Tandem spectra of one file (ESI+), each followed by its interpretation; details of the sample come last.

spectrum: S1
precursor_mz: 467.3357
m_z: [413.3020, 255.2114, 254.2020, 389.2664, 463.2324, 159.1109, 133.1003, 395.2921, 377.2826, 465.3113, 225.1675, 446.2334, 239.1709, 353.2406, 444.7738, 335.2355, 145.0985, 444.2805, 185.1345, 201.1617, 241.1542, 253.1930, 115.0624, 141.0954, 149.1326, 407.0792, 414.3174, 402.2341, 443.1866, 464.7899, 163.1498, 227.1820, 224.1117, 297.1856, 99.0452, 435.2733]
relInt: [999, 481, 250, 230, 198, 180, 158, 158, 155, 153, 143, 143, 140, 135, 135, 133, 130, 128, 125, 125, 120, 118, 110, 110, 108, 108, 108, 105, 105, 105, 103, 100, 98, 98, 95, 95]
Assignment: [M+H]+ of C27H46O6; a weak lead is CC(CCC(O)C(C)C(=O)O)C1CCC2C3C(O)CC4CC(O)CCC4(C)C3CC(O)C12C or something close to it. Some main peaks are unassigned, so the spectrum may be mixed. Eluted at 5.5 min.

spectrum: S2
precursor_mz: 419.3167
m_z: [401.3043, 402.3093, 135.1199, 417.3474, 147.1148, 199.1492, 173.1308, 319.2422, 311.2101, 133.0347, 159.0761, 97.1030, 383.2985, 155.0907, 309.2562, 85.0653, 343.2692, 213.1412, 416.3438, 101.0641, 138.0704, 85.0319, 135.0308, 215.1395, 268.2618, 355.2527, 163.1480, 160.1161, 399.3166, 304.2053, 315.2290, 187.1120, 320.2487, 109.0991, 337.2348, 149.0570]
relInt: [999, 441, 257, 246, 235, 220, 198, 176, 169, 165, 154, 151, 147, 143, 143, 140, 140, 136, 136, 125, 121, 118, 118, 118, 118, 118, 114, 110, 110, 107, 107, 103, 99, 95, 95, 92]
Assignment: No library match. Formula: undetermined. Mass differences fit H2O to 401.3043. Small ions: 163.1480 C12H19+, 159.0761 C6H11N2O3+. Eluted at 6.9 min.

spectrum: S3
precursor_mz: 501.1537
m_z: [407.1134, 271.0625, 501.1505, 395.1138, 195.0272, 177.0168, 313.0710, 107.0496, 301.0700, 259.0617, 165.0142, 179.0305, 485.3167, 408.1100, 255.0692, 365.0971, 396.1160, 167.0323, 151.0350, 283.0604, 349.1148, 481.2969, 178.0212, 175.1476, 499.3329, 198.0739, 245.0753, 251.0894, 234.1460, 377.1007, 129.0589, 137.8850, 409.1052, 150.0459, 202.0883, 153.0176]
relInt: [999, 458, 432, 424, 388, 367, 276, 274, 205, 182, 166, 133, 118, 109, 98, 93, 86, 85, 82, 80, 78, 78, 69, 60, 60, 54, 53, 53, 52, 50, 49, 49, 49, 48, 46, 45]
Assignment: Ion formula probably C29H25O8+. Eluted at 5.9 min.

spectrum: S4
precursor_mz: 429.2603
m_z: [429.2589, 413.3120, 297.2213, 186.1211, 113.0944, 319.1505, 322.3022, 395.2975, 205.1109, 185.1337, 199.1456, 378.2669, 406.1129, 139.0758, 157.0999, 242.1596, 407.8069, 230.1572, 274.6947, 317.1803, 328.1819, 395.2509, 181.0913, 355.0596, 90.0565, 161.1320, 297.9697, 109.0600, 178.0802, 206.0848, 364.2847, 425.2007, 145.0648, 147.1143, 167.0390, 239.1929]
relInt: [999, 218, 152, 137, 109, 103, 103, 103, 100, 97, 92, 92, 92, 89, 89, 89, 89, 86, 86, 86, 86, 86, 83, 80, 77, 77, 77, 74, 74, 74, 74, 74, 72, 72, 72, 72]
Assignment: Composition C24H38NaO5+; not identified further. Another ion of the same compound would help confirm this. Eluted at 5.4 min.

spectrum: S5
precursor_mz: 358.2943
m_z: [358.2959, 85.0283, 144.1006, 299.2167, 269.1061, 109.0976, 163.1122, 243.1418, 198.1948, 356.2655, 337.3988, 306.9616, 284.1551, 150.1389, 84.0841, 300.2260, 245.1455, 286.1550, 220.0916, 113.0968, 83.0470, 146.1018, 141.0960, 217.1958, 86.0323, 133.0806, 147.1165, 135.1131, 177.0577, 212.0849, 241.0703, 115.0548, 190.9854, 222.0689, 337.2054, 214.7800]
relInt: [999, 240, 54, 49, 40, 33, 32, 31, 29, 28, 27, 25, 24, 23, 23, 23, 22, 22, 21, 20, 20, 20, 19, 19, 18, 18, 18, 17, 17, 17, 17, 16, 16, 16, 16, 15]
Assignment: Ion formula probably C20H40NO4+. Eluted at 6.4 min.

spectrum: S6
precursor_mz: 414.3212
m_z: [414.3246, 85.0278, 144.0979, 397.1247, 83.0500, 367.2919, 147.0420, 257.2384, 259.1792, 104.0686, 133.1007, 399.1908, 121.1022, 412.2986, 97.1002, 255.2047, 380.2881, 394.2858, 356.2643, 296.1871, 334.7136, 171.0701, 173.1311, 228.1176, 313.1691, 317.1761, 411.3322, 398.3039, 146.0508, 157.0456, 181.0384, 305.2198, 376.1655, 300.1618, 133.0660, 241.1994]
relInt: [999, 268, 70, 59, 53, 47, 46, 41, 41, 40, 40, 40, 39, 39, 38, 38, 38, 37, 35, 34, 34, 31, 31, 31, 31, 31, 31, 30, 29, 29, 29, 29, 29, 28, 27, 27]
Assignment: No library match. Formula: undetermined. Small ions: 133.1007 C10H13+, 85.0278 C4H5O2+. Eluted at 5.3 min.

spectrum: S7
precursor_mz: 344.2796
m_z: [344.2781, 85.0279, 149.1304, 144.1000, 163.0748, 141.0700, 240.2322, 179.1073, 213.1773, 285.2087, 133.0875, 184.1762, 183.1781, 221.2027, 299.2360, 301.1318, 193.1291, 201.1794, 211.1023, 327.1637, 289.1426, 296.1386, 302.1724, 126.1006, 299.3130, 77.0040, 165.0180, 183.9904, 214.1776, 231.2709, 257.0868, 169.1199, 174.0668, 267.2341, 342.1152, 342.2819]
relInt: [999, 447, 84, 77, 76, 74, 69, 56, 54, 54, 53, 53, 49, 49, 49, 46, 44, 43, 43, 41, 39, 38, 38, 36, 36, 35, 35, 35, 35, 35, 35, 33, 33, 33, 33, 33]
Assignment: Ion formula probably C19H38NO4+. Class: Fatty Acyls. (p = 0.86). Eluted at 6.1 min.
Assigned peaks: 85.0279 = C4H5O2+; 141.0700 = C11H9+; 163.0748 = C10H11O2+ (C9H27NO2 lost); 240.2322 = C15H30NO+ (C4H8O3 lost); 344.2781 = C19H38NO4+ precursor

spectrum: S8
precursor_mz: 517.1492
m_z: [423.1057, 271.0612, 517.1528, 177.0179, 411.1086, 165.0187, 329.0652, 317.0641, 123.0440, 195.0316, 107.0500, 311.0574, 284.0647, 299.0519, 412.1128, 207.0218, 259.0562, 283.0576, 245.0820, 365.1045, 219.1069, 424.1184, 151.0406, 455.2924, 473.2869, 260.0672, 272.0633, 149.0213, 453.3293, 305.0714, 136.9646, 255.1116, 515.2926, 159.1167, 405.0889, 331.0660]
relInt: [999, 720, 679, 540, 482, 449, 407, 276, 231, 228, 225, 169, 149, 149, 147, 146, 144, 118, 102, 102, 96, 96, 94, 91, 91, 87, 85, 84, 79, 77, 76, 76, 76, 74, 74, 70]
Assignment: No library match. Formula: undetermined. Small ions: 159.1167 C12H15+, 123.0440 C7H7O2+. Eluted at 5.5 min.

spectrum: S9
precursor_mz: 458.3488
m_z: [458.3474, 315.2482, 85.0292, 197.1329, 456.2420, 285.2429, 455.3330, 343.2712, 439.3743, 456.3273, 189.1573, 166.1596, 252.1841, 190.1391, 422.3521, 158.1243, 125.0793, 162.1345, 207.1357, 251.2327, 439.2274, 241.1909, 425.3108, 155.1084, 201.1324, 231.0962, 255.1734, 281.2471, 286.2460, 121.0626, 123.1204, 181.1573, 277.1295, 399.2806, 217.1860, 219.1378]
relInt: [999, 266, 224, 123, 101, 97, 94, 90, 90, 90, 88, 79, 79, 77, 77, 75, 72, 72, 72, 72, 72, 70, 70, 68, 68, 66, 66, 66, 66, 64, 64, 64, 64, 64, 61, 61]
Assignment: Ion formula probably C25H48NO6+. This scan alone may not settle the call. Eluted at 6.3 min.

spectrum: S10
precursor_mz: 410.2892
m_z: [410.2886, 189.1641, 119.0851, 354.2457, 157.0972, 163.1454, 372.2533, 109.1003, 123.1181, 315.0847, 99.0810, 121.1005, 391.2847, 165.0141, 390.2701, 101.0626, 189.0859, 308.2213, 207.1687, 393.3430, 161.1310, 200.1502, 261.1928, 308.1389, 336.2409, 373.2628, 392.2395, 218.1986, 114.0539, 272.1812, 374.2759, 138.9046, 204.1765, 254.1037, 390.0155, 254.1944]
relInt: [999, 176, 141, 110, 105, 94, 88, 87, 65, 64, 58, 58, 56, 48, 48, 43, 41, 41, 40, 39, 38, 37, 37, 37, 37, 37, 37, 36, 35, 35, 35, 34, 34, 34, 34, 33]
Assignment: Ion formula probably C23H40NO5+. Eluted at 5.9 min.

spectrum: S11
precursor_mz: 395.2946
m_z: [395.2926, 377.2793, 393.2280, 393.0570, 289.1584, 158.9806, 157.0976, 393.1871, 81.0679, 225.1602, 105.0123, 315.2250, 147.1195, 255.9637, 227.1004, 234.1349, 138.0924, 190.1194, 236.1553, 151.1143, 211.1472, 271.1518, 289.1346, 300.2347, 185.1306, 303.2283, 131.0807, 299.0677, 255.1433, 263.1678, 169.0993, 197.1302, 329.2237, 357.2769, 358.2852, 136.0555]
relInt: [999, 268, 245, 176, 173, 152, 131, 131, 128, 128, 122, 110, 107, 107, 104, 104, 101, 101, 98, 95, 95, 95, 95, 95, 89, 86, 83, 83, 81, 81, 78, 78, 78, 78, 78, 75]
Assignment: Ion formula probably C27H39O2+. This scan alone may not settle the call. Some main peaks are unassigned, so the spectrum may be mixed. Eluted at 5.7 min.

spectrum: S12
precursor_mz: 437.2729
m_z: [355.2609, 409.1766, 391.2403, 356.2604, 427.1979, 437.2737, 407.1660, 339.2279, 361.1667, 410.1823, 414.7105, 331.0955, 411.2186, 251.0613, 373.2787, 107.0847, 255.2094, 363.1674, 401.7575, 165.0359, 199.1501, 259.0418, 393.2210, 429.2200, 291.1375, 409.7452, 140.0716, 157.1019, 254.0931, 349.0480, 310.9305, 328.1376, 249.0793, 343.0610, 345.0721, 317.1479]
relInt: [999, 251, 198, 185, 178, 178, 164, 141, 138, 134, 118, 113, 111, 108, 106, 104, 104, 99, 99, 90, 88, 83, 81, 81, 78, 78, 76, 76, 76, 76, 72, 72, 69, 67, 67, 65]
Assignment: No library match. Formula: undetermined. Small ions: 107.0847 C8H11+. Eluted at 5.6 min.

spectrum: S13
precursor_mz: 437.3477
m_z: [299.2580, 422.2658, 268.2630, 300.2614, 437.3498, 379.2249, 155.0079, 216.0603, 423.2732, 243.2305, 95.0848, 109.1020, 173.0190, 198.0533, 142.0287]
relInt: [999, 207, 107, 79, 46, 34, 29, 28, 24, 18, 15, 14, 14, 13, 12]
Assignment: Probably FA 18:2 amide of arginine, C24H44N4O3, as [M+H]+. (p = 0.87). Eluted at 6.9 min.
Assigned peaks: 268.2630 = C17H34NO+ (C7H11N3O2 lost); 299.2580 = C18H35O3+ (C6H10N4 lost); 437.3498 = C24H45N4O3+ precursor

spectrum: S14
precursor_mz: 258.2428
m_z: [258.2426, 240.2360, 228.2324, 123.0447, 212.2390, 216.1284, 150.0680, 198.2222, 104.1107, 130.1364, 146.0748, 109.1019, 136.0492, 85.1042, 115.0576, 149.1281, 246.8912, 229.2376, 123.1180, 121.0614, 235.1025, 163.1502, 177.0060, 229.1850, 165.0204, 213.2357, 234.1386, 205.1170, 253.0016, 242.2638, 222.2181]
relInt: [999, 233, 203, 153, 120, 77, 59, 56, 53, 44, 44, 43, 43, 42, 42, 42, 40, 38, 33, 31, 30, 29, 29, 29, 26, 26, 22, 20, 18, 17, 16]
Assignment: Composition C15H32NO2+; not identified further. Eluted at 5.9 min.

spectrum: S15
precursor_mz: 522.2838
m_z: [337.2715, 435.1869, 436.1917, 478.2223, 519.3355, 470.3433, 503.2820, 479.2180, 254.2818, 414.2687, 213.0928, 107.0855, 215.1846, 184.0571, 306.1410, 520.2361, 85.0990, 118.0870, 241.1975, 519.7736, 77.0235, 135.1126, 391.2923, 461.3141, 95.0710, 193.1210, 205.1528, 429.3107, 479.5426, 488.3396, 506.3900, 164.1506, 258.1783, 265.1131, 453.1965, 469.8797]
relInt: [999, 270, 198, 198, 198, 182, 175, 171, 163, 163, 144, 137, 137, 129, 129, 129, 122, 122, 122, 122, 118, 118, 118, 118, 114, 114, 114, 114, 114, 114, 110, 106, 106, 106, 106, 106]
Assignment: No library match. Formula: undetermined. Small ions: 135.1126 C5H15N2O2+, 107.0855 C8H11+, 77.0235 C2H5O3+. Eluted at 7.0 min.

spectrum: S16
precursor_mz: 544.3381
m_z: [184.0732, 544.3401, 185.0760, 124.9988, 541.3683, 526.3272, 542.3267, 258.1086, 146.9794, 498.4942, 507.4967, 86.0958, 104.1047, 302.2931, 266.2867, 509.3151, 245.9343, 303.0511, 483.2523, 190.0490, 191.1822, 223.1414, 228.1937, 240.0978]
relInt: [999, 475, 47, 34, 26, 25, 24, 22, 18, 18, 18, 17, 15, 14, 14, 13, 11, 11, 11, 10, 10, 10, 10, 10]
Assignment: C28H51NO7P+; most likely C28H50NO7P as [M+H]+. No structure assigned. Class: Glycerophospholipids. (p = 0.95). Eluted at 7.1 min.
Assigned peaks: 184.0732 = C5H15NO4P+; 544.3401 = C28H51NO7P+ precursor

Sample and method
Organism or sample type: Mus musculus
Instrument: maXis
Project: CalTech murine model autism study
Accession: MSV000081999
